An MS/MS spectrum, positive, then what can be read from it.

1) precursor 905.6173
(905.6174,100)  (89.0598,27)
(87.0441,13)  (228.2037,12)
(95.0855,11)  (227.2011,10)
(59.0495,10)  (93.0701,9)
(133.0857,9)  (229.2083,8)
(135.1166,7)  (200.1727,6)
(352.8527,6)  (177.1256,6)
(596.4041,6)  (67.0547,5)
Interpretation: C46H90NaO15+; most likely C46H90O15 as [M+Na]+. No structure assigned. Another ion of the same compound would help confirm this. (p = 0.90). Retention 530 s.
Peak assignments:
- 59.0495 C3H7O+
- 67.0547 C5H7+
- 87.0441 C4H7O2+
- 89.0598 C4H9O2+
- 93.0701 C7H9+
- 95.0855 C7H11+
- 135.1166 C10H15+
- 177.1256 C10H18NaO+
- 227.2011 C14H27O2+
- 905.6174 C46H90NaO15+ precursor

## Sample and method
Species: Homo sapiens
Instrument: Q Exactive
Study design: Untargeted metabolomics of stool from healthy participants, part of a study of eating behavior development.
Clinical group: healthy
Extract: ethanol-water (9:1)
Material: stool
Method: C18 RP-UHPLC, Q Exactive, positive mode
Dataset: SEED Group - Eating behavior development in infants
Keywords: Metabolomics
Repository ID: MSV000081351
